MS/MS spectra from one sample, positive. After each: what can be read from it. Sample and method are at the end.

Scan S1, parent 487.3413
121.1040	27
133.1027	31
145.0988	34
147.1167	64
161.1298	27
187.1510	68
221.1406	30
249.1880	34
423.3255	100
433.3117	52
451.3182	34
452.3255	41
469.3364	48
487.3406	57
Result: Ion formula C30H47O5+; adduct and structure open. tR 4.0 min.

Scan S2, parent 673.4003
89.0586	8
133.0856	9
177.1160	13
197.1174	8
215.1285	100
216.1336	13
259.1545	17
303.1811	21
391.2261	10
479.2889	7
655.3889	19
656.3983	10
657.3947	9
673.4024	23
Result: Ion formula probably C31H61O15+. This scan alone may not settle the call. tR 4.0 min.

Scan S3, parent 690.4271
89.0590	10	C4H9O2+
133.0860	19	C6H13O3+
171.1056	6
215.1277	100	C11H19O4+
216.1333	7
259.1578	19
303.1825	14	C18H25NO3+•
391.2293	11
417.2621	6
493.3257	5
655.4003	9
673.3718	10
673.4083	13
690.4290	91	C31H64NO15+ (precursor)
Result: Ion formula probably C31H64NO15+. Another ion of the same compound would help confirm this. Estimated probability 0.72. tR 4.0 min.

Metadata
Species: Homo sapiens
Mass spectrometer: maXis impact HD
Preparation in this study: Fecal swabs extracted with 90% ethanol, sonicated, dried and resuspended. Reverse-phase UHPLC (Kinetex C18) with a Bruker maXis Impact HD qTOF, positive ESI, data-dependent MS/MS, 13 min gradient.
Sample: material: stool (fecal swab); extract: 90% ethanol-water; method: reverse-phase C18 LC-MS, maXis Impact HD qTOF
Title: American Gut Phase 1 - Metabolomics
MassIVE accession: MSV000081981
